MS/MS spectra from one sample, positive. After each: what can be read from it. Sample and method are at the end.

{"Id": "F1", "SelectedIonMz": 215.1405, "peakList": [[116.071, 1.00, "C5H10NO2+"], [70.067, 0.62, "C4H8N+"], [72.082, 0.49, "C4H10N+"], [85.029, 0.10, "C4H5O2+"], [125.073, 0.05, "C6H9N2O+"]]}
Call: Likely Valylproline, CC(C)C(N)C(=O)N1CCCC1C(=O)O or a close isomer (C10H18N2O3, [M+H]+). Likely class: Carboxylic acids and derivatives. Elutes at 0.4 min.
Candidates for C10H18N2O3 [M+H]+, with the chance of each: Valylproline, CC(C)C(N)C(=O)N1CCCC1C(=O)O, p=0.75; not listed, p=0.25

{"Id": "F2", "SelectedIonMz": 260.1615, "peakList": [[84.046, 1.00, "C4H6NO+"], [86.098, 0.91, "C5H12N+"], [197.130, 0.56, "C10H17N2O2+"], [132.104, 0.54, "C6H14NO2+"], [242.151, 0.50, "C11H20N3O3+"], [83.062, 0.33, "C4H7N2+"], [196.145, 0.19, "C10H18N3O+"], [129.066, 0.16, "C5H9N2O2+"], [243.141, 0.10], [141.066, 0.08, "C6H9N2O2+"], [198.134, 0.07], [102.058, 0.06], [113.071, 0.06, "C5H9N2O+"], [101.074, 0.05]]}
Call: [M+H]+ of C11H21N3O4; a weak lead is Gln-Leu, CC(C)CC(NC(=O)C(N)CCC(N)=O)C(=O)O or something close to it. Likely class: Carboxylic acids and derivatives. Elutes at 0.6 min.
Candidates for C11H21N3O4 [M+H]+, with the chance of each: Gln-Leu, CC(C)CC(NC(=O)C(N)CCC(N)=O)C(=O)O, p=0.55; Gln-Ile, CCC(C)C(NC(=O)C(N)CCC(N)=O)C(=O)O, p=0.05; not listed, p=0.40

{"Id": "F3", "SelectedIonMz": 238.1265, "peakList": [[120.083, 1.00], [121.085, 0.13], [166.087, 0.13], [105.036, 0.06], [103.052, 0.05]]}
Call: Ion C12H17N2O3+, likely [M+H]+ of C12H16N2O3; structure open. Likely class: Carboxylic acids and derivatives. What was isolated is the M+1 isotope of that ion. Elutes at 1.0 min.

{"Id": "F4", "SelectedIonMz": 265.1559, "peakList": [[120.082, 1.00, "C8H10N+"], [72.083, 0.32, "C4H10N+"], [166.087, 0.13, "C9H12NO2+"], [116.072, 0.08, "C5H10NO2+"], [121.086, 0.05], [104.054, 0.04]]}
Call: Ion C14H21N2O3+, likely [M+H]+ of C14H20N2O3; structure open. Likely class: Carboxylic acids and derivatives. Elutes at 2.3 min.
Candidates for C14H20N2O3 [M+H]+, with the chance of each: Valylphenylalanine, CC(C)C(N)C(=O)NC(Cc1ccccc1)C(=O)O, p=0.10; not listed, p=0.90

{"Id": "F5", "SelectedIonMz": 316.2135, "peakList": [[149.061, 1.00, "C9H9O2+"], [102.092, 0.66, "C5H12NO+"], [105.035, 0.42, "C7H5O+"], [159.114, 0.22], [150.063, 0.11], [123.119, 0.11, "C9H15+"], [106.040, 0.07], [84.962, 0.07], [114.092, 0.06, "C6H12NO+"], [115.039, 0.06, "C5H7O3+"], [86.100, 0.06], [81.068, 0.05], [128.111, 0.05]]}
Call: Tentatively the lipid CAR 9:1;O (C16H29NO5, [M+H]+). A better scan would help confirm this. Elutes at 2.5 min.

{"Id": "F6", "SelectedIonMz": 532.2917, "peakList": [[532.289, 1.00, "C22H42N7O6S+ (precursor)"], [86.097, 0.37, "C5H12N+"], [175.121, 0.36, "C6H15N4O2+"], [229.131, 0.25, "C9H17N4O3+"], [287.144, 0.16], [158.095, 0.14, "C6H12N3O2+"], [112.088, 0.08, "C5H10N3+"], [146.065, 0.07, "C6H12NOS+"], [246.158, 0.07, "C9H20N5O3+"], [185.132, 0.06, "C9H17N2O2+"], [116.072, 0.06, "C5H10NO2+"], [230.136, 0.05], [289.138, 0.04], [358.172, 0.04]]}
Call: Best ion formula, uncertain: C22H42N7O6S+. Elutes at 2.8 min.

{"Id": "F7", "SelectedIonMz": 279.1715, "peakList": [[120.082, 1.00, "C8H10N+"], [103.056, 0.11, "C8H7+"], [121.084, 0.11], [91.059, 0.03]]}
Call: [M+H]+ of C15H22N2O3; a weak lead is 2-[[(2S)-2-amino-3-phenylpropanoyl]amino]hexanoic acid, CCCCC(NC(=O)C(N)Cc1ccccc1)C(=O)O or something close to it. Likely class: Carboxylic acids and derivatives. Elutes at 3.0 min.

{"Id": "F8", "SelectedIonMz": 575.2115, "peakList": [[575.208, 1.00, "C27H36NaO12+ (precursor)"], [337.106, 0.09, "C18H18NaO5+"], [181.054, 0.06], [560.188, 0.05], [365.135, 0.04, "C20H22NaO5+"]]}
Call: Best ion formula, uncertain: C27H36NaO12+. A better scan would help confirm this. Elutes at 3.3 min.
Candidates for C27H36O12 [M+Na]+, with the chance of each: Lyoniside, COc1cc(C2c3c(cc(OC)c(O)c3OC)CC(CO)C2COC2OCC(O)C(O)C2O)cc(OC)c1O, p=0.24; not listed, p=0.76

{"Id": "F9", "SelectedIonMz": 267.1580, "peakList": [[267.158, 1.00, "C13H24NaO4+ (precursor)"], [249.148, 0.18, "C13H22NaO3+"], [265.142, 0.06], [250.150, 0.03], [145.102, 0.01, "C11H13+"]]}
Call: [M+Na]+ of C13H24O4; a weak lead is Brassylic acid, O=C(O)CCCCCCCCCCCC(=O)O or something close to it. Elutes at 3.4 min.
Candidates for C13H24O4 [M+Na]+, with the chance of each: Brassylic acid, O=C(O)CCCCCCCCCCCC(=O)O, p=0.41; 7-Megastigmene-3,5,6,9-tetraol, CC(O)C=CC1(O)C(C)(C)CC(O)CC1(C)O, p=0.03; not listed, p=0.56

{"Id": "F10", "SelectedIonMz": 316.2120, "peakList": [[149.060, 1.00, "C9H9O2+"], [105.035, 0.44, "C7H5O+"], [150.064, 0.10], [293.147, 0.08], [100.996, 0.06]]}
Call: The ion is C16H30NO5+. A better scan would help confirm this. Elutes at 3.4 min.

{"Id": "F11", "SelectedIonMz": 267.1580, "peakList": [[267.157, 1.00, "C13H24NaO4+ (precursor)"], [249.147, 0.11, "C13H22NaO3+"], [250.152, 0.01]]}
Call: Ion C13H24NaO4+, likely [M+Na]+ of C13H24O4; structure open. Elutes at 3.4 min.
Candidates for C13H24O4 [M+Na]+, with the chance of each: Brassylic acid, O=C(O)CCCCCCCCCCCC(=O)O, p=0.26; not listed, p=0.74

{"Id": "F12", "SelectedIonMz": 430.2447, "peakList": [[216.125, 1.00, "C10H18NO4+"], [159.066, 0.32, "C7H11O4+ (*CCOC(=O)CCC(=O)OC)"], [115.041, 0.14, "C5H7O3+ (*C(=O)CCC(=O)OC)"], [123.118, 0.13, "C9H15+"], [430.246, 0.09, "C21H36NO8+ (precursor)"], [217.129, 0.07], [242.140, 0.06, "C12H20NO4+"], [102.093, 0.04, "C5H12NO+"], [81.072, 0.04], [99.045, 0.04], [176.091, 0.04], [160.070, 0.03], [84.081, 0.03], [243.139, 0.02]]}
Call: [M+H]+ of C21H35NO8, probably COC(=O)CCC(=O)OCCN1C(C)(C)CC(OC(=O)CCC(=O)OC)CC1(C)C. Likely class: Carboxylic acids and derivatives. Elutes at 3.4 min.
Candidates for C21H35NO8 [M+H]+, with the chance of each: COC(=O)CCC(=O)OCCN1C(C)(C)CC(OC(=O)CCC(=O)OC)CC1(C)C, p=0.78; not listed, p=0.22

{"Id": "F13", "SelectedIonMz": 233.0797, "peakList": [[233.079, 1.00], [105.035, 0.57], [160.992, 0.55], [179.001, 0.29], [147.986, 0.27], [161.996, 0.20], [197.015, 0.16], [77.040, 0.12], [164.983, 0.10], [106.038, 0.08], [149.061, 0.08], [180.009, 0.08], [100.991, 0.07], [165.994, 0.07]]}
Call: Tentatively 2-(2-Hydroxyethoxy)ethyl benzoate, O=C(OCCOCCO)c1ccccc1 (C11H14O4, [M+Na]+). Elutes at 3.8 min.

{"Id": "F14", "SelectedIonMz": 311.0818, "peakList": [[156.078, 1.00, "C6H10N3O2+ (*Nc1cc(OC)nc(OC)n1)"], [156.013, 0.37, "C6H6NO2S+ (*S(=O)(=O)c1ccc(N)cc1)"], [108.046, 0.32, "C6H6NO+"], [311.082, 0.23, "C12H15N4O4S+ (precursor)"], [92.051, 0.14, "C6H6N+ (*c1ccc(N)cc1)"], [245.104, 0.14, "C12H13N4O2+"], [218.024, 0.12, "C6H8N3O4S+ (*S(=O)(=O)Nc1cc(OC)nc(OC)n1)"], [154.062, 0.08, "C6H8N3O2+ (*Nc1cc(OC)nc(OC)n1)"], [155.070, 0.08], [173.060, 0.08], [157.081, 0.07], [230.080, 0.05], [141.054, 0.04], [127.051, 0.03]]}
Call: [M+H]+ of C12H14N4O4S, probably Sulfadimethoxine, COc1cc(NS(=O)(=O)c2ccc(N)cc2)nc(OC)n1. Likely class: Benzene and substituted derivatives. Elutes at 3.9 min.
Candidates for C12H14N4O4S [M+H]+, with the chance of each: Sulfadimethoxine, COc1cc(NS(=O)(=O)c2ccc(N)cc2)nc(OC)n1, p=0.79; sulphamoprine, COc1cc(OC)nc(NS(=O)(=O)c2ccc(N)cc2)n1, p=0.09; Sulfadoxine, COc1ncnc(NS(=O)(=O)c2ccc(N)cc2)c1OC, p=0.05; not listed, p=0.07

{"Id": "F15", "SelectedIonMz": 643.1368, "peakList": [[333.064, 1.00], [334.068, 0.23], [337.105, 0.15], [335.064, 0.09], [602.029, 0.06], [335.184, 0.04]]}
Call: Best ion formula, uncertain: C24H28N8NaO8S2+. Elutes at 3.9 min.

{"Id": "F16", "SelectedIonMz": 560.3079, "peakList": [[560.308, 1.00, "C27H46NO11+ (precursor)"], [337.103, 0.04], [557.298, 0.02], [133.088, 0.01, "C6H13O3+"], [177.115, 0.01, "C8H17O4+"], [557.810, 0.01], [558.290, 0.01], [106.040, 0.01]]}
Call: The ion is C27H46NO11+. A better scan would help confirm this. Elutes at 4.0 min.

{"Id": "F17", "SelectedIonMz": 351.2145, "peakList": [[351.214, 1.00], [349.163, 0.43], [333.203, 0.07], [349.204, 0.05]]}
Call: Best ion formula, uncertain: C18H32NaO5+. Elutes at 4.3 min.

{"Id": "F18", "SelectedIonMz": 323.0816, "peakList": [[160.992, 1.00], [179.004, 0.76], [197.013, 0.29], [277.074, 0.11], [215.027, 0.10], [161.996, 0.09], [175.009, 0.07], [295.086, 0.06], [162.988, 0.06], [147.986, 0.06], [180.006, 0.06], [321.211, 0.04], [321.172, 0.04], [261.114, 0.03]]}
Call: Reads as metal adduct ion. Elutes at 4.6 min.

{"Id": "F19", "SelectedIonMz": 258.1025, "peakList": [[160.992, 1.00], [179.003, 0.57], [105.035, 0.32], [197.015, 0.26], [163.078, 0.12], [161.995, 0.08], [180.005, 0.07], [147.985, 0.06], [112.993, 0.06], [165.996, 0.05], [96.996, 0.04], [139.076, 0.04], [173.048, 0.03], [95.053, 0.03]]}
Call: Reads as metal adduct ion. Elutes at 4.7 min.

{"Id": "F20", "SelectedIonMz": 435.1642, "peakList": [[435.163, 1.00, "C20H28NaO9+ (precursor)"], [235.134, 0.33], [377.155, 0.32, "C18H26NaO7+"], [175.114, 0.21, "C12H15O+"], [171.103, 0.08, "C9H15O3+"], [378.157, 0.08], [317.138, 0.07], [125.096, 0.06], [245.142, 0.06, "C12H21O5+"], [133.101, 0.06], [433.259, 0.06], [227.128, 0.06], [236.134, 0.05], [157.104, 0.04, "C12H13+"]]}
Call: Best ion formula, uncertain: C20H28NaO9+. A better scan would help confirm this. Elutes at 4.8 min.

{"Id": "F21", "SelectedIonMz": 449.1785, "peakList": [[449.179, 1.00, "C21H30NaO9+ (precursor)"], [333.096, 0.35, "C15H18NaO7+"], [334.098, 0.05], [355.258, 0.04], [309.258, 0.03], [233.078, 0.03, "C11H14NaO4+"], [137.050, 0.03], [335.098, 0.03], [249.148, 0.02]]}
Call: Best ion formula, uncertain: C21H30NaO9+. A better scan would help confirm this. Elutes at 5.1 min.

{"Id": "F22", "SelectedIonMz": 463.1936, "peakList": [[463.194, 1.00, "C22H32NaO9+ (precursor)"], [347.112, 0.21, "C16H20NaO7+"], [233.079, 0.06, "C11H14NaO4+"], [348.111, 0.02]]}
Call: Ion C22H32NaO9+, likely [M+Na]+ of C22H32O9; structure open. Elutes at 5.4 min.

{"Id": "F23", "SelectedIonMz": 432.2972, "peakList": [[137.047, 1.00, "C5H5N4O+"], [136.063, 0.27, "C5H6N5+"], [138.048, 0.10], [415.262, 0.05]]}
Call: Ion C23H38N5O3+, likely [M+H]+ of C23H37N5O3; structure open. Likely class: Imidazopyrimidines. A better scan would help confirm this. Elutes at 5.4 min.
Candidates for C23H37N5O3 [M+H]+, with the chance of each: O=C(O)CCCCCCCCCCCCCCCCC(=O)Nc1ncnc2nc[nH]c12 (in silico), p=0.10; 9-(6-aminopurin-9-yl)-8-oxooctadecanoic acid, CCCCCCCCCC(C(=O)CCCCCCC(=O)O)n1cnc2c(N)ncnc21, p=0.04; 10-(6-aminopurin-9-yl)-8-oxooctadecanoic acid, CCCCCCCCC(CC(=O)CCCCCCC(=O)O)n1cnc2c(N)ncnc21, p=0.03; not listed, p=0.83

{"Id": "F24", "SelectedIonMz": 433.2822, "peakList": [[137.047, 1.00, "C5H5N4O+"], [415.271, 0.13, "C23H35N4O3+"], [138.051, 0.05], [416.280, 0.04]]}
Call: Best ion formula, uncertain: C23H37N4O4+. Elutes at 5.5 min.

{"Id": "F25", "SelectedIonMz": 575.3428, "peakList": [[171.102, 1.00, "C9H15O3+"], [227.130, 0.90, "C12H19O4+"], [387.239, 0.61, "C20H35O7+"], [125.097, 0.59, "C8H13O+"], [369.228, 0.39, "C20H33O6+"], [189.114, 0.24, "C9H17O4+"], [245.140, 0.23, "C12H21O5+"], [557.332, 0.22, "C29H49O10+"], [415.237, 0.21, "C21H35O8+"], [397.222, 0.17, "C21H33O7+"], [539.319, 0.17, "C29H47O9+"], [153.091, 0.15, "C9H13O2+"], [388.240, 0.13], [97.102, 0.12, "C7H13+"]]}
Call: Best ion formula, uncertain: C29H51O11+. Elutes at 5.7 min.

{"Id": "F26", "SelectedIonMz": 597.3246, "peakList": [[597.323, 1.00, "C29H50NaO11+ (precursor)"], [409.222, 0.23], [595.346, 0.11], [410.224, 0.08], [437.214, 0.07, "C21H34NaO8+"], [211.095, 0.06, "C9H16NaO4+"], [171.102, 0.03]]}
Call: Best ion formula, uncertain: C29H50NaO11+. Elutes at 5.8 min.

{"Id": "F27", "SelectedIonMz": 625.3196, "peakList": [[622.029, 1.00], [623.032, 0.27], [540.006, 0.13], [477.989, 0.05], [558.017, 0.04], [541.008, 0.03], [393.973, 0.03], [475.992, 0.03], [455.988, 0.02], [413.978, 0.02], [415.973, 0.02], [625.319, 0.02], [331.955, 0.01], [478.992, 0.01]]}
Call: The ion is C30H50NaO12+. Another ion of the same compound would help confirm this. Some main peaks are unassigned, so the spectrum may be mixed. Elutes at 5.9 min.

{"Id": "F28", "SelectedIonMz": 337.1057, "peakList": [[337.105, 1.00, "C18H18NaO5+ (precursor)"], [105.035, 0.24, "C7H5O+ benzoyl"], [160.992, 0.13], [149.061, 0.13, "C9H9O2+ (*CCOC(=O)c1ccccc1)"], [179.003, 0.05], [197.014, 0.05], [106.038, 0.04], [150.064, 0.04], [161.995, 0.04], [77.040, 0.03, "C6H5+ phenyl"], [180.009, 0.02], [249.045, 0.01], [164.986, 0.01], [107.039, 0.01]]}
Call: [M+Na]+ of C18H18O5, probably Diethylene glycol dibenzoate, O=C(OCCOCCOC(=O)c1ccccc1)c1ccccc1. Likely class: Benzene and substituted derivatives. Elutes at 6.0 min.
Candidates for C18H18O5 [M+Na]+, with the chance of each: Diethylene glycol dibenzoate, O=C(OCCOCCOC(=O)c1ccccc1)c1ccccc1, p=0.85; not listed, p=0.15

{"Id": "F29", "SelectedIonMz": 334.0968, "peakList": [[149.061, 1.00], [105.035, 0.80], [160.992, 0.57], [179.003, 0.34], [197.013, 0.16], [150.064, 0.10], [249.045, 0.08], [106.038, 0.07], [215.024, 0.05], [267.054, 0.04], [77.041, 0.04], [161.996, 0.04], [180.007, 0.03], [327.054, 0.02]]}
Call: Formula candidates: C15H17N3O4P+, score 0.10. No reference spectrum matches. Elutes at 6.1 min.

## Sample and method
Species: Homo sapiens
MS platform: maXis
Treatment: before probiotic supplement
Clinical group: pregnant
Method: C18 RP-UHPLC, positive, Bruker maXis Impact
Material: vaginal swab
Data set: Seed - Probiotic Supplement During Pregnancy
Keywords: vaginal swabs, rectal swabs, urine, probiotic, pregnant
